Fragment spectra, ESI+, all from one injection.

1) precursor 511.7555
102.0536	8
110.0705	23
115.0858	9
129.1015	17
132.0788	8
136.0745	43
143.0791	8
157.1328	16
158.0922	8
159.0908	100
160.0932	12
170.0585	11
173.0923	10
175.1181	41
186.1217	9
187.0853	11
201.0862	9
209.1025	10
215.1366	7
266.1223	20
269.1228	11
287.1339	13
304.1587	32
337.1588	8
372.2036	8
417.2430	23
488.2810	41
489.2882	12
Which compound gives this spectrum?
Fragments with one fitting formula: 115.0858 C5H11N2O+, 102.0536 C4H8NO2+. Elutes at 219 s.

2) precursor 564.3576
89.0580	6
110.0692	8
120.0797	6
129.1016	14
131.0703	8	C6H11O3+
133.0843	98	C6H13O3+ (piece *CCOCCOCCO)
134.0876	9
136.0726	9
147.1097	8
155.0796	7
177.1101	100	C8H17O4+ (piece *CCOCCOCCOCCO)
178.1140	11
209.0970	6	C15H13O+
219.1234	7	C10H19O5+
221.1380	16	C10H21O5+ (piece *CCOCCOCCOCCOCCO)
227.1027	9
253.0883	6
256.1501	5
265.1593	14	C19H21O+
266.1666	7
309.1887	6	C14H29O7+ (piece *CCOCCOCCOCCOCCOCCOCCO)
329.2169	6
353.2140	6
382.1411	5
503.3093	7
547.3282	27	C24H51O13+ (loss of NH3)
548.3365	8
564.3523	11	precursor
Best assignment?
[M+NH4]+ of C24H50O13, probably dodecaethylene glycol, OCCOCCOCCOCCOCCOCCOCCOCCOCCOCCOCCOCCO. Class: Organooxygen compounds. Confidence 0.77. Elutes at 227 s.
Possible structures for C24H50O13 [M+NH4]+ (probability): dodecaethylene glycol, OCCOCCOCCOCCOCCOCCOCCOCCOCCOCCOCCOCCO 77% | none of these 23%

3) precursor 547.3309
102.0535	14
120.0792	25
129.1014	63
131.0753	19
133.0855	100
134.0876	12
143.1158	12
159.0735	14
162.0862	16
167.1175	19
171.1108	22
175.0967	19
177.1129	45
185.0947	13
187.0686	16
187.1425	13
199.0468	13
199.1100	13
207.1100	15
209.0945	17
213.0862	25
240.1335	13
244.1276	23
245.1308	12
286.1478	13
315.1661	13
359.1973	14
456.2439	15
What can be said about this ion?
Fragments with one fitting formula: 102.0535 C4H8NO2+. Elutes at 227 s.

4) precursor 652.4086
120.0785	37
129.0989	31
133.0853	90	C6H13O3+
136.0742	35
152.0536	22	C4H10NO5+
155.0785	25
159.0764	22
169.1354	22
175.0934	20
177.1118	100	C8H17O4+
178.1110	21
197.1233	16
199.1028	17
202.1209	19	C13H16NO+
210.1544	19
212.1373	21
221.1365	35	C10H21O5+
267.1466	21
284.1472	16	C14H22NO5+
316.1100	18
318.1480	15	C21H20NO2+
324.1547	19
356.1310	17	C16H22NO8+
437.2012	17
495.3961	17
635.3822	33	C28H59O15+ (loss of NH3)
636.3865	30
652.4071	19	precursor
What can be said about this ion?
Best ion formula, uncertain: C28H62NO15+. Class: Organooxygen compounds. Confidence 0.88. Elutes at 243 s.

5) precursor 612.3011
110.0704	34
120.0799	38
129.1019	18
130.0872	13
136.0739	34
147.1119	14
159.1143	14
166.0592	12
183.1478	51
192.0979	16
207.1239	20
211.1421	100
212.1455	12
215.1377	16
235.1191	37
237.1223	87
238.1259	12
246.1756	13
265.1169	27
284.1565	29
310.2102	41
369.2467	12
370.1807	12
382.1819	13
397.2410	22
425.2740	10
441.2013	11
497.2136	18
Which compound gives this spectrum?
Fragments with one fitting formula: 147.1119 C6H15N2O2+, 130.0872 C6H12NO2+. Elutes at 249 s.

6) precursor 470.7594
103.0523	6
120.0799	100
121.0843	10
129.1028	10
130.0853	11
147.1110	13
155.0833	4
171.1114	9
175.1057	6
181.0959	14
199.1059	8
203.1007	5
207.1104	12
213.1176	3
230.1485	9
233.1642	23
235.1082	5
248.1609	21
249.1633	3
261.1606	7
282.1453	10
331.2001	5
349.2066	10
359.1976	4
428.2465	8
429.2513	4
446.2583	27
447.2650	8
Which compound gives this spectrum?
Fragments with one fitting formula: 147.1110 C6H15N2O2+, 129.1028 C6H13N2O+. Elutes at 252 s.

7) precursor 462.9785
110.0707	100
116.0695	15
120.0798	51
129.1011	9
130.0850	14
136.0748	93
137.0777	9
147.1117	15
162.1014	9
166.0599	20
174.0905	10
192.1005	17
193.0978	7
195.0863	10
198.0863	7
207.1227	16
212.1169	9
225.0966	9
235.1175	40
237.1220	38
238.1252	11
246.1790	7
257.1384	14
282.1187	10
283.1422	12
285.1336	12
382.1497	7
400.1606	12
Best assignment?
Fragments with one fitting formula: 147.1117 C6H15N2O2+, 116.0695 C5H10NO2+. Elutes at 257 s.

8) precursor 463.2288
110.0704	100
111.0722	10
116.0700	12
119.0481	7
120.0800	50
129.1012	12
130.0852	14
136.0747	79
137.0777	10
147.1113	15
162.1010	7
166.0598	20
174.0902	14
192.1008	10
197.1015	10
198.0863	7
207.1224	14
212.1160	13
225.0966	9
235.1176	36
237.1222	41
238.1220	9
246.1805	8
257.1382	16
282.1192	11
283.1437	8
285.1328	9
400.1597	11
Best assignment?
Fragments with one fitting formula: 147.1113 C6H15N2O2+, 116.0700 C5H10NO2+. Formula candidates: C21H31N6O6+ (97% of fragment height). Elutes at 259 s.

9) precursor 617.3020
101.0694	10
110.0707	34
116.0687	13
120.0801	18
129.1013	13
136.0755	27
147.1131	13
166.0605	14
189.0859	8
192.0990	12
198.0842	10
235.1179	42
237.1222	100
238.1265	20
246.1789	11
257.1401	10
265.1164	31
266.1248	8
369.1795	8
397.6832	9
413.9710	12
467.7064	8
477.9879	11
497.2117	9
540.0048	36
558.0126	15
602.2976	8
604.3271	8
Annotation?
Fragments with one fitting formula: 120.0801 C8H10N+, 101.0694 C4H9N2O+. Elutes at 259 s.

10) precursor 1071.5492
120.0789	12
129.1019	7	C6H13N2O+
144.0662	7	C6H10NO3+
169.0956	7
181.0953	6
199.1051	10
201.1265	8	C14H17O+
227.1032	8
230.1486	10
248.1578	8
251.1199	9
279.1184	11
280.1183	9
348.1329	8
392.2031	7
410.2331	8
428.2541	8
438.7091	7
446.2589	69
447.2631	16
461.2185	11
479.2304	13
580.2979	7
586.2969	7
593.3312	15
608.2914	7
680.3645	14
1071.5503	100	precursor
Identity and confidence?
C51H79N10O13S+; most likely C51H78N10O13S as [M+H]+. No structure assigned. Confidence 0.89. Elutes at 282 s.

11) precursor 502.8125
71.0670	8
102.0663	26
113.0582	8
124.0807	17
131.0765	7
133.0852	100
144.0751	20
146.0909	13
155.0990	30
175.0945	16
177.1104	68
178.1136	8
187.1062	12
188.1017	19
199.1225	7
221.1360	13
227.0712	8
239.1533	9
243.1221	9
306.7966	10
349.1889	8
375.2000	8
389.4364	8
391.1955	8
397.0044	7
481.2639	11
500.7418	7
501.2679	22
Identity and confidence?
Fragments with one fitting formula: 146.0909 C5H12N3O2+, 144.0751 C5H10N3O2+. Elutes at 285 s.

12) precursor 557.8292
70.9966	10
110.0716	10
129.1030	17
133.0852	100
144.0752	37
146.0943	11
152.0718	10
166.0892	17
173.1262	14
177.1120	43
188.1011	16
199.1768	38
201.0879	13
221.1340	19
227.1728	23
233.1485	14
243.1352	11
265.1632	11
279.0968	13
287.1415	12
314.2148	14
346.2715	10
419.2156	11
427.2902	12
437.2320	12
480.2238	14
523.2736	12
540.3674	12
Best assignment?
Fragments with one fitting formula: 144.0752 C5H10N3O2+, 129.1030 C6H13N2O+. Elutes at 294 s.

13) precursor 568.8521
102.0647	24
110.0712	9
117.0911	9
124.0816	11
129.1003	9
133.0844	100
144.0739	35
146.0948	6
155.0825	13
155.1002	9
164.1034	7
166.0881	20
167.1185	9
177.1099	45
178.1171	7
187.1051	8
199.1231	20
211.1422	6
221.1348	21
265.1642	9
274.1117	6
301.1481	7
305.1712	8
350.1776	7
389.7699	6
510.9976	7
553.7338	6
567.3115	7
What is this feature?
Fragments with one fitting formula: 167.1185 C9H15N2O+, 102.0647 C3H8N3O+. Elutes at 298 s.

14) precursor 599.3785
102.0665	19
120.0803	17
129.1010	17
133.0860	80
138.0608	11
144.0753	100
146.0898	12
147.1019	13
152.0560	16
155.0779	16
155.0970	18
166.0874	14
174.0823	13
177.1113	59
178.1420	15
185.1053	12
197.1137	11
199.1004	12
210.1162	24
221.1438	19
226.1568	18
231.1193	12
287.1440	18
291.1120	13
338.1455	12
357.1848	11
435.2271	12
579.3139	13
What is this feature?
Fragments with one fitting formula: 144.0753 C5H10N3O2+, 120.0803 C8H10N+. Elutes at 301 s.

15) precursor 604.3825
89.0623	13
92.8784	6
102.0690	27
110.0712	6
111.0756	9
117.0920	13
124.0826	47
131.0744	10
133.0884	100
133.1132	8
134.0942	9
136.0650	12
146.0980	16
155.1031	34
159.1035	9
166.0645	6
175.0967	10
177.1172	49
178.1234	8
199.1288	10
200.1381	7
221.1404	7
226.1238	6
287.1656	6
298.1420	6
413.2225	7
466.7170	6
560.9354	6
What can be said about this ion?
Fragments with one fitting formula: 117.0920 C6H13O2+. Elutes at 304 s.

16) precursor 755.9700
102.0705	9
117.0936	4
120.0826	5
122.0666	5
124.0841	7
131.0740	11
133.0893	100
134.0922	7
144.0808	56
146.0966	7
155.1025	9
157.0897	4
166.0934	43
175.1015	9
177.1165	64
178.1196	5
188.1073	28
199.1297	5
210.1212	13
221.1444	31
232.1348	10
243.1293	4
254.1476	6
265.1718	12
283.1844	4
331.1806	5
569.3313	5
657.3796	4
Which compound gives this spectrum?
Fragments with one fitting formula: 146.0966 C10H12N+, 144.0808 C10H10N+. Elutes at 319 s.

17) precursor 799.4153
104.0530	20
110.0715	26	C5H8N3+
119.0495	11	C8H7O+
120.0814	90	C8H10N+
129.1029	46	C6H13N2O+
133.0862	10
136.0766	100	C8H10NO+
137.0792	10
146.0636	10
157.0977	10	C7H13N2O2+
166.0874	54
167.0853	10	C13H11+
173.0932	10
185.0933	12
216.0992	13	C9H10N7+
226.1199	11
230.1144	13
235.1202	12
237.1328	10
238.1209	13	C16H16NO+
256.1307	10
292.0804	19
305.1010	21
339.1690	11
408.1109	11
431.1442	13
465.1333	19
485.2393	14
Identity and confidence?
Best ion formula, uncertain: C36H55N12O9+. This scan alone may not settle the call. Confidence 0.73. Elutes at 323 s.
Possible structures for C36H54N12O9 [M+H]+ (probability): CC(NC(=O)C(Cc1ccc(O)cc1)NC(=O)C(CCCN=C(N)N)NC(=O)C(CO)NC(=O)C(N)Cc1ccccc1)C(=O)NC(CCCN=C(N)N)C(=O)O 14% | none of these 86%

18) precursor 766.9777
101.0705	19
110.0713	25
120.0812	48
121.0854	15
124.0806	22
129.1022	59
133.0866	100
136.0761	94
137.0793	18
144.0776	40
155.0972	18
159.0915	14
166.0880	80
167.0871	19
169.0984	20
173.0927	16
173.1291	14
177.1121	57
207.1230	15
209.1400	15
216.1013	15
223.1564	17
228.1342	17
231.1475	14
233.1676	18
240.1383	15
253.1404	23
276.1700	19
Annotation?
Fragments with one fitting formula: 136.0761 C8H10NO+, 120.0812 C8H10N+, 101.0705 C4H9N2O+. Elutes at 323 s.

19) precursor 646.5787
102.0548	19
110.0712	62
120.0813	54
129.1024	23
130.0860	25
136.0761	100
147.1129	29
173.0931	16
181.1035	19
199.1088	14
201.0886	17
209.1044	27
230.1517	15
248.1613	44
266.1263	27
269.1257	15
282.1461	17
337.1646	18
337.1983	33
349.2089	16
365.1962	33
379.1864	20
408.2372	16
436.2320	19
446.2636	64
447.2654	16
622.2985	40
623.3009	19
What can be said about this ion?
Fragments with one fitting formula: 136.0761 C8H10NO+, 120.0813 C8H10N+, 102.0548 C4H8NO2+. Elutes at 327 s.

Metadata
Organism: Homo sapiens
MS platform: maXis
Preparation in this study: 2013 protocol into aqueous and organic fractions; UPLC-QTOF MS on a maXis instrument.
This injection: material: gastrointestinal mucosal biopsy or stool; method: aqueous extract, maXis
Dataset: Human dataset
Repository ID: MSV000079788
